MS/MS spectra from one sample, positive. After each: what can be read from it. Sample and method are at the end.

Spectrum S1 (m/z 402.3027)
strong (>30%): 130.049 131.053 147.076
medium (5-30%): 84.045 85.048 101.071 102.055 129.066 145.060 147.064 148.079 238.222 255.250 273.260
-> By mass alone: 147.076 C5H11N2O3+, 145.060 C5H9N2O3+, 130.049 C5H8NO3+, 129.066 C5H9N2O2+, 102.055 C4H8NO2+, 101.071 C4H9N2O+, 84.045 C4H6NO+. Retention 18.9 min.

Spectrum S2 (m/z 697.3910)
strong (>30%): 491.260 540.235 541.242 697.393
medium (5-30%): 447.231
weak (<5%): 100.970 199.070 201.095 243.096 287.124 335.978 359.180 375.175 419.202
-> Candidate ion formulas, none certain: C32H61N2O12S+ 0.17. Retention 19.0 min.

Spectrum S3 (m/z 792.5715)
strong (>30%): 104.071 [C4H10NO2+] 591.532 [C38H71O4+]
medium (5-30%): 56.050 [C3H6N+] 57.070 [C4H9+] 69.070 [C5H9+] 71.086 [C5H11+] 81.070 [C6H9+] 83.086 [C6H11+] 85.101 [C6H13+] 95.086 [C7H11+] 109.101 [C8H13+] 123.116 [C9H15+] 616.526
weak (<5%): 239.235
-> Tentative composition C42H83NO10P+. Confidence 0.51. Retention 18.4 min.

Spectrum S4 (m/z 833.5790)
strong (>30%): 106.050 [C3H8NO3+] 145.060 [C5H9N2O3+] 266.246 284.257 [C17H34NO2+] 312.252 381.273 [C21H37N2O4+] 399.284 [C21H39N2O5+]
medium (5-30%): 60.045 [C2H6NO+] 163.070 [C5H11N2O4+] 187.071 [C7H11N2O4+] 237.221 [C16H29O+] 294.241
weak (<5%): 219.209 284.227
-> Tentative composition C42H81N4O12+. Another ion of the same compound would help confirm this. Confidence 0.83. Retention 18.9 min.

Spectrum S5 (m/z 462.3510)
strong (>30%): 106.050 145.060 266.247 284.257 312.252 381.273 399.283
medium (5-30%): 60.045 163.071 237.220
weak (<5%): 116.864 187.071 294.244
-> By mass alone: 145.060 C5H9N2O3+, 106.050 C3H8NO3+, 60.045 C2H6NO+. Candidate ion formulas, none certain: C23H48N3O6+ 0.18. Retention 18.9 min.

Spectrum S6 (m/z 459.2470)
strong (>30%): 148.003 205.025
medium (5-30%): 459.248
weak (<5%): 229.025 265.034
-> Ion C20H40N2NaO6S+, likely [M+Na]+ of C20H40N2O6S; structure open. Likely class: Carboxylic acids and derivatives. Another ion of the same compound would help confirm this. Confidence 0.89. Retention 18.1 min.

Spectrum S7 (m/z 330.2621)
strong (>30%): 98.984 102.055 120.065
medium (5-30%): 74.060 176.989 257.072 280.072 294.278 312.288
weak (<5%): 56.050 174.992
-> Tentative composition C18H36NO4+. This spectrum alone may not be enough to confirm it. Confidence 0.75. Retention 18.1 min.

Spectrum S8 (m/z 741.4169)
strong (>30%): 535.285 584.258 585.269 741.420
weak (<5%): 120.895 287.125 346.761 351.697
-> Candidate ion formulas, none certain: C40H62NaO11+ 0.10. Retention 18.9 min.

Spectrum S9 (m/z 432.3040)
strong (>30%): 145.061 [C5H9N2O3+] 282.242 [C17H32NO2+] 310.236 432.305 [C21H42N3O6+ precursor]
medium (5-30%): 106.050 [C3H8NO3+] 163.070 264.231 [C17H30NO+] 283.274 [C17H35N2O+] 309.254 [C18H33N2O2+] 345.270 354.324 380.178 397.269 [C21H37N2O5+] 414.294 [C21H40N3O5+]
-> Tentative composition C21H42N3O6+. Another ion of the same compound would help confirm this. Confidence 0.88. Retention 19.0 min.

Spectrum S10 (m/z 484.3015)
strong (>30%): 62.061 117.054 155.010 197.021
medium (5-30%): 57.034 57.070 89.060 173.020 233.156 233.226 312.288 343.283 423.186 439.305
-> By mass alone: 117.054 C5H9O3+, 89.060 C4H9O2+, 62.061 C2H8NO+, 57.070 C4H9+, 57.034 C3H5O+. Retention 18.2 min.

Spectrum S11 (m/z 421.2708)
strong (>30%): 110.027 [C2H8NO2S+] 149.037 [C4H9N2O2S+] 167.048 376.258
medium (5-30%): 87.056 [C3H7N2O+] 92.017 [C2H6NOS+] 266.247 [C17H32NO+] 284.257 [C17H34NO2+] 294.241 312.253 [C18H34NO3+]
weak (<5%): 87.914 117.103 224.980 237.221 [C16H29O+]
-> Tentative composition C20H41N2O5S+. Another ion of the same compound would help confirm this. Confidence 0.54. Retention 18.1 min.

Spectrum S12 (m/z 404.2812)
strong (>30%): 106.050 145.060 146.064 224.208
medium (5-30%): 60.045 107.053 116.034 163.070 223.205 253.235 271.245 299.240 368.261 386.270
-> Ion C20H39N2O6+, likely [M+H]+ of C20H38N2O6; structure open. Likely class: Carboxylic acids and derivatives. The selected precursor is its M+1 isotope peak. Confidence 0.90. Retention 18.1 min.

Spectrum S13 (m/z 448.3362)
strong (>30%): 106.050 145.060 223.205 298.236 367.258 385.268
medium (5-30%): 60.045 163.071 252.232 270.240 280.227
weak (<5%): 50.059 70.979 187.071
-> By mass alone: 145.060 C5H9N2O3+, 106.050 C3H8NO3+, 60.045 C2H6NO+. Candidate ion formulas, none certain: C22H46N3O6+ 0.10. Retention 18.1 min.

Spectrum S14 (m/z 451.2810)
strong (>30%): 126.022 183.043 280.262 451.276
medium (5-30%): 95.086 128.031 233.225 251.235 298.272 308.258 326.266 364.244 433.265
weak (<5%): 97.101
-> By mass alone: 95.086 C7H11+. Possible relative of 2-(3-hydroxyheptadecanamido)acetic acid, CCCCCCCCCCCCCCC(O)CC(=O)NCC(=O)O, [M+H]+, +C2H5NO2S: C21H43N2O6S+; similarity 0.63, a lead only. Retention 18.6 min.

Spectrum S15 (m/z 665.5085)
strong (>30%): 106.050 [C3H8NO3+] 145.060 [C5H9N2O3+] 249.220 [C17H29O+] 278.247 [C18H32NO+] 306.242 [C19H32NO2+] 496.267 497.270 553.332
medium (5-30%): 296.258 [C18H34NO2+] 393.272 411.285 [C22H39N2O5+] 440.204 441.208 552.327
-> Ion C38H69N2O7+, likely [M+H]+ of C38H68N2O7; structure open. Likely class: Carboxylic acids and derivatives. Confidence 0.97. Retention 18.6 min.
Chance of each structure for C38H68N2O7 [M+H]+: CCCCCCC=CCCCCCCCC(=O)OC(C=CCCCCCCC)CCCCCCC(=O)NCC(=O)NC(CO)C(=O)O: 0.43 | something else: 0.57

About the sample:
Organism or sample type: Lutibacter oceani
Acquired on: Q Exactive Plus
Preparation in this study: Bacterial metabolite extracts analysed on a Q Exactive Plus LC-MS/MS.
Material: bacterial metabolite extract
Setting: Wadden Sea isolate
Dataset: microbeMASST submission MPI Bremen
Tags: Bacteria, Metabolite extract
